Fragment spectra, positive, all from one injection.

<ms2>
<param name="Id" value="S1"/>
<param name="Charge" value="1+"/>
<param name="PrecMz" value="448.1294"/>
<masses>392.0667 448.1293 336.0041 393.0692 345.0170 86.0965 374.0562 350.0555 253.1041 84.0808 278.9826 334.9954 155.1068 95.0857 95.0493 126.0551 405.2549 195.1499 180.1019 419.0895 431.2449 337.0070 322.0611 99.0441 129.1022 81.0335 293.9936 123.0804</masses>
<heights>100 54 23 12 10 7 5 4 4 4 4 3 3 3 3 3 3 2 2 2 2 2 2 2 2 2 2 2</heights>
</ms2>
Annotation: Reads as metal adduct ion. It comes off at 4.4 min.

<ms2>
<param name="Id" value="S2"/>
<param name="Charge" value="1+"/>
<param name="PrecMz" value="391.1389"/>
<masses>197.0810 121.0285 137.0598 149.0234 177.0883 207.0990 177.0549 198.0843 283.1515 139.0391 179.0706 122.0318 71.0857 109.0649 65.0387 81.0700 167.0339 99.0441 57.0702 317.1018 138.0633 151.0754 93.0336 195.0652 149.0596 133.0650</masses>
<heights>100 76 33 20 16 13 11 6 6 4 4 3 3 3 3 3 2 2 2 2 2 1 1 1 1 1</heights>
<ion>"C10H13O4+" "C7H5O2+" "C8H9O2+" "C8H5O3+" "" "" "C10H9O3+" "" "" "C7H7O3+" "" "" "" "" "" "" "" "" "" "" "" "" "" "" "" ""</ion>
</ms2>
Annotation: C20H23O8+; most likely C20H22O8 as [M+H]+. No structure assigned. It comes off at 4.4 min.

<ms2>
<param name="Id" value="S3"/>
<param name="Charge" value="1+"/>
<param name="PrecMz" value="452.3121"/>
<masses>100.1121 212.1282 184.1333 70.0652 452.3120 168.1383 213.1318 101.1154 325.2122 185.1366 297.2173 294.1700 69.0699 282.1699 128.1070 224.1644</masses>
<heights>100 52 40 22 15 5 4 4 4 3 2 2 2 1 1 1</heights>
<ion>"C6H14N+" "C11H18NO3+" "C10H18NO2+" "C4H8N+" "C24H42N3O5+ precursor" "C10H18NO+" "" "" "" "" "" "" "" "" "" ""</ion>
</ms2>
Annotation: C24H42N3O5+; most likely C24H41N3O5 as [M+H]+. No structure assigned. Likely class: Peptidomimetics. It comes off at 4.8 min.

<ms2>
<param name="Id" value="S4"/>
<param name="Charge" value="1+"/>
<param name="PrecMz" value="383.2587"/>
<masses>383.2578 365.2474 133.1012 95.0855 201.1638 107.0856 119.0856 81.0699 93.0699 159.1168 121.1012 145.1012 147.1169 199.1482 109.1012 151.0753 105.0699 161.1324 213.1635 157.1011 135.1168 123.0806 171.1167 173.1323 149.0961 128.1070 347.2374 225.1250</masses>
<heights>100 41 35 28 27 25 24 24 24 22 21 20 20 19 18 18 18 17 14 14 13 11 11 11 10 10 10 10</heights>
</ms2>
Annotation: Losses from the precursor: H2O to 365.2474, 2 H2O to 347.2374. Fragments with one fitting formula: 173.1323 C13H17+, 171.1167 C13H15+, 161.1324 C12H17+, 159.1168 C12H15+, 157.1011 C12H13+, 149.0961 C10H13O+, 147.1169 C11H15+, 145.1012 C11H13+, 135.1168 C10H15+, 133.1012 C10H13+, 128.1070 C7H14NO+, 123.0806 C8H11O+, 121.1012 C9H13+, 119.0856 C9H11+, 109.1012 C8H13+, 107.0856 C8H11+, 105.0699 C8H9+, 95.0855 C7H11+, 93.0699 C7H9+, 81.0699 C6H9+. It comes off at 4.2 min.

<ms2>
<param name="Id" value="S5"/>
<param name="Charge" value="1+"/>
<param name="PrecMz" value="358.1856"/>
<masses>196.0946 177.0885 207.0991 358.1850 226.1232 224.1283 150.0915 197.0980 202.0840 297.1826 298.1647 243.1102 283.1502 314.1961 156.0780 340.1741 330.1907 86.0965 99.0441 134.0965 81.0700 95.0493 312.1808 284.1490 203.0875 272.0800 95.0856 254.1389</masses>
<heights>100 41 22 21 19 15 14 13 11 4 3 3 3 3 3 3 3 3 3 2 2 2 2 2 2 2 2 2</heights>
<ion>"" "" "" "C17H28NO7+ precursor" "C15H16NO+" "C12H18NO3+" "C9H12NO+" "" "" "" "" "" "" "" "" "" "" "" "" "" "" "" "" "" "" "" "" ""</ion>
</ms2>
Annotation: Ion formula probably C17H28NO7+. It comes off at 4.5 min.

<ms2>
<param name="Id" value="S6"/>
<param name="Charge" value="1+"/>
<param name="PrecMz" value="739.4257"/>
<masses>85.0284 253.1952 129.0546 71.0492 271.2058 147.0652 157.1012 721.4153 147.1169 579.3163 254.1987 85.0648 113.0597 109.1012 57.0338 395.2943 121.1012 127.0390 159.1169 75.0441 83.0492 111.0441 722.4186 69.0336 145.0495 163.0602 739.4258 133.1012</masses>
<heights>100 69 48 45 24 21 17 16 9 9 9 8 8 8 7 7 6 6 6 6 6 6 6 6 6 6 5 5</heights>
<ion>"C4H5O2+" "C19H25+" "C6H9O3+" "C4H7O+" "C19H27O+" "C6H11O4+" "C12H13+" "C39H61O12+ loss of H2O" "C11H15+" "C31H47O10+" "" "C5H9O+" "C6H9O2+" "C8H13+" "C3H5O+" "C27H39O2+" "C9H13+" "C6H7O3+" "C12H15+" "C3H7O2+" "C5H7O+" "C6H7O2+" "" "C4H5O+" "C6H9O4+" "C6H11O5+" "C39H63O13+ precursor" "C10H13+"</ion>
</ms2>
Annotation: [M+H]+ of C39H62O13; a weak lead is CC1OC(OC2C(OC3CCC4(C)C(=CCC5C4CCC4(C)C5CC5OC6(CCC(CO)CO6)C(C)C54)C3)OC(CO)C(O)C2O)C(O)C(O)C1O or something close to it. Likely class: Steroids and steroid derivatives. It comes off at 4.6 min.

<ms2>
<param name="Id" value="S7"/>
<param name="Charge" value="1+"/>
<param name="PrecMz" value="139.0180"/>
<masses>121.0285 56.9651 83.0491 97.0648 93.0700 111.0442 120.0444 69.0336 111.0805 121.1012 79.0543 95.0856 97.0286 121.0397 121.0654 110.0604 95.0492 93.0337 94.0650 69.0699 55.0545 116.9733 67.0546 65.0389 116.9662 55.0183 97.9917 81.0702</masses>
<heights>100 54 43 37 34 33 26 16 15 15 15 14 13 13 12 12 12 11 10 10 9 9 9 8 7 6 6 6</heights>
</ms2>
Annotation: Likely calcium adduct ion: CaC4H7N2O+. This scan alone may not settle the call. It comes off at 4.9 min.

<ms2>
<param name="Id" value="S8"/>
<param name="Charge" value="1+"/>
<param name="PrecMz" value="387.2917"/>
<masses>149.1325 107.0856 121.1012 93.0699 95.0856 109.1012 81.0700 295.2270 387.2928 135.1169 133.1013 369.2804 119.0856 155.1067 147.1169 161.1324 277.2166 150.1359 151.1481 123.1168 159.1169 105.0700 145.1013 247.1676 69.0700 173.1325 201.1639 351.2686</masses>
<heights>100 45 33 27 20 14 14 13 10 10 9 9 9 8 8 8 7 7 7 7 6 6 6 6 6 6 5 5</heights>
<ion>"C11H17+" "C8H11+" "C9H13+" "C7H9+" "C7H11+" "C8H13+" "C6H9+" "C18H31O3+ loss of C7H8" "C25H39O3+ precursor" "C10H15+" "C10H13+" "C25H37O2+ loss of H2O" "C9H11+" "C9H15O2+" "C11H15+" "C12H17+" "C18H29O2+" "" "C11H19+" "C9H15+" "C12H15+" "C8H9+" "C11H13+" "" "C5H9+" "C13H17+" "C15H21+" "C25H35O+ loss of 2 H2O"</ion>
</ms2>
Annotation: Ion formula probably C25H39O3+. It comes off at 4.7 min.

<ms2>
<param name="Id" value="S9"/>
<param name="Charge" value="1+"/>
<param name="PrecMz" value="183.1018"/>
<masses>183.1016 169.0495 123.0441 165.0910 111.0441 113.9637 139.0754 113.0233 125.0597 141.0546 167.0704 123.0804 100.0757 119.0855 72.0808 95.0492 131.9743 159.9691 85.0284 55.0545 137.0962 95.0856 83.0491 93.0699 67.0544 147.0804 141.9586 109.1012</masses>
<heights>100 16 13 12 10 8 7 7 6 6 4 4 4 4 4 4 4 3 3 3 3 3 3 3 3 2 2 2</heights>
<ion>"C10H15O3+ precursor" "" "C7H7O2+ loss of C3H8O" "C10H13O2+ loss of H2O" "C6H7O2+ loss of C4H8O" "" "C8H11O2+ loss of C2H4O" "C5H5O3+ loss of C5H10" "C7H9O2+ loss of C3H6O" "C7H9O3+ loss of C3H6" "C9H11O3+ loss of CH4" "C8H11O+ loss of C2H4O2" "" "C9H11+ loss of CH2O2 + H2O" "" "C6H7O+ loss of C4H8O2" "" "" "C4H5O2+ loss of C6H10O" "C4H7+" "C9H13O+ loss of CH2O2" "C7H11+ loss of C3H4O3" "C5H7O+" "C7H9+ loss of C3H6O3" "C5H7+" "C10H11O+ loss of 2 H2O" "" "C8H13+ loss of C2H2O3"</ion>
</ms2>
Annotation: C10H15O3+; most likely C10H14O3 as [M+H]+. No structure assigned. It comes off at 4.1 min.

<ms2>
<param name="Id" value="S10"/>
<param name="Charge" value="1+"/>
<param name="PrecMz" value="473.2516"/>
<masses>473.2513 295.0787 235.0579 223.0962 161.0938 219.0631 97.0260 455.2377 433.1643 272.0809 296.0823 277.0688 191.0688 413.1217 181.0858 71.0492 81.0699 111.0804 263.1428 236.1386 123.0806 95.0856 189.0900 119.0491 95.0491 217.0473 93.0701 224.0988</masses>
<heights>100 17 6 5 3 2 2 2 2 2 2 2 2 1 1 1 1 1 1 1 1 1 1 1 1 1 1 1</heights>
<ion>"C25H38NaO7+ precursor" "C12H16NaO7+" "C10H12NaO5+" "C12H15O4+" "C9H14NaO+" "C10H12NaO4+" "C3H6NaO2+" "" "" "" "" "C12H14NaO6+" "C9H12NaO3+" "" "C10H13O3+" "C4H7O+" "C6H9+" "C7H11O+" "" "" "C8H11O+" "C7H11+" "" "C8H7O+" "C6H7O+" "C10H10NaO4+" "C7H9+" ""</ion>
</ms2>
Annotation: C25H38NaO7+; most likely C25H38O7 as [M+Na]+. No structure assigned. This scan alone may not settle the call. It comes off at 4.0 min.

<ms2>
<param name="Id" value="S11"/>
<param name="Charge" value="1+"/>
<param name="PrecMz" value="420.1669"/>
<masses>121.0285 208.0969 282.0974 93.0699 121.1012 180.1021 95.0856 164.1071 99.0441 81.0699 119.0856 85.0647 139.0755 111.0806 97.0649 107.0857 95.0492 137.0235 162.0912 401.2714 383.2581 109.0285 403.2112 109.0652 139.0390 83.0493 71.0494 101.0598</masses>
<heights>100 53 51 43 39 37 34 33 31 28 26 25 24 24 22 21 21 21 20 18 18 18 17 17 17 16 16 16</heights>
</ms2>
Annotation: Tentative formulas, best first: C21H26NO8+, score 0.09. Fragments with one fitting formula: 164.1071 C10H14NO+, 139.0390 C7H7O3+, 121.1012 C9H13+, 119.0856 C9H11+, 111.0806 C7H11O+, 109.0652 C7H9O+, 109.0285 C6H5O2+, 107.0857 C8H11+, 101.0598 C5H9O2+, 99.0441 C5H7O2+, 97.0649 C6H9O+, 95.0856 C7H11+, 95.0492 C6H7O+, 93.0699 C7H9+, 85.0647 C5H9O+, 83.0493 C5H7O+, 81.0699 C6H9+, 71.0494 C4H7O+. It comes off at 4.3 min.

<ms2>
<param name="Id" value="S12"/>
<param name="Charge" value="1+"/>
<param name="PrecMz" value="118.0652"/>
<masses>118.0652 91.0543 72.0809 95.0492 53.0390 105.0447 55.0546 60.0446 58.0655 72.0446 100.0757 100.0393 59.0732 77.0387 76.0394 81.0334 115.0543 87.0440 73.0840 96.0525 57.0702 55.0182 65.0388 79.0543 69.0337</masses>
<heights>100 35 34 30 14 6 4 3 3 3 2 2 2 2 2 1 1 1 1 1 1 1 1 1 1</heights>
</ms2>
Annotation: Ion formula probably C8H8N+. It comes off at 4.8 min.

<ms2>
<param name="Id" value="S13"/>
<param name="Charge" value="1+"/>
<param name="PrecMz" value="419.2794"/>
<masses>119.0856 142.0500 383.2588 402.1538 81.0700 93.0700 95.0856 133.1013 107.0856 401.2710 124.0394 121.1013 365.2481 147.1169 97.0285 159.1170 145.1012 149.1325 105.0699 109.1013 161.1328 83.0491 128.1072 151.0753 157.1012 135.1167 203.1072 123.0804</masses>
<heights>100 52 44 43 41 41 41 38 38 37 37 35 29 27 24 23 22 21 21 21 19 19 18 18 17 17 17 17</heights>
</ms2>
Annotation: Losses from the precursor: 2 H2O to 383.2588, 3 H2O to 365.2481. Fragments with one fitting formula: 161.1328 C12H17+, 159.1170 C12H15+, 157.1012 C12H13+, 149.1325 C11H17+, 147.1169 C11H15+, 145.1012 C11H13+, 142.0500 C6H8NO3+, 135.1167 C10H15+, 133.1013 C10H13+, 128.1072 C7H14NO+, 124.0394 C6H6NO2+, 123.0804 C8H11O+, 121.1013 C9H13+, 119.0856 C9H11+, 109.1013 C8H13+, 107.0856 C8H11+, 105.0699 C8H9+, 97.0285 C5H5O2+, 95.0856 C7H11+, 93.0700 C7H9+, 83.0491 C5H7O+, 81.0700 C6H9+. It comes off at 4.2 min.

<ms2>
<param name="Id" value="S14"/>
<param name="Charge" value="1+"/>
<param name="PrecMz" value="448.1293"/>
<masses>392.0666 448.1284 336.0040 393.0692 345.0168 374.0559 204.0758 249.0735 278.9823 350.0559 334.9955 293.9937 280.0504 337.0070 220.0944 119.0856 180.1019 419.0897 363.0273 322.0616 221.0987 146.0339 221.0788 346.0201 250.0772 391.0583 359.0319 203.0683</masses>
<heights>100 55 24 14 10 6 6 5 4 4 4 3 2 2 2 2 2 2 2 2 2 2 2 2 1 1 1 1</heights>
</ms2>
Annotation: Reads as metal adduct ion. It comes off at 4.1 min.

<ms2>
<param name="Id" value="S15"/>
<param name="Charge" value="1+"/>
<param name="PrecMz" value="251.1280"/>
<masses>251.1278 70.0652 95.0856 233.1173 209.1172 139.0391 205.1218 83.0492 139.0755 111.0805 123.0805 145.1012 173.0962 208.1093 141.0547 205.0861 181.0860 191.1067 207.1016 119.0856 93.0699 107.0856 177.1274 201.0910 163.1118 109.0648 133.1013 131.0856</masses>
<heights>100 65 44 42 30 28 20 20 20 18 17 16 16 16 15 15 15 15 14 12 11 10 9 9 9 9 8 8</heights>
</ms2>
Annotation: Losses from the precursor: H2O to 233.1173, C2H2O to 209.1172, CH2O2 to 205.1218, C2H6O to 205.0861. Fragments with one fitting formula: 163.1118 C11H15O+, 145.1012 C11H13+, 141.0547 C7H9O3+, 139.0391 C7H7O3+, 133.1013 C10H13+, 131.0856 C10H11+, 123.0805 C8H11O+, 119.0856 C9H11+, 111.0805 C7H11O+, 109.0648 C7H9O+, 107.0856 C8H11+, 95.0856 C7H11+, 93.0699 C7H9+, 83.0492 C5H7O+, 70.0652 C4H8N+. Often a marker: 70.0652 (proline immonium); isomers are possible. It comes off at 4.6 min.

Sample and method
Organism: Alternaria
Mass spectrometer: Q Exactive
Time: 3 weeks
Extract: ethyl acetate
Material: fungal culture extract
Method: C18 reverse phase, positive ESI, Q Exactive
Project: Chemical and Genetic Fungal Diversity
Repository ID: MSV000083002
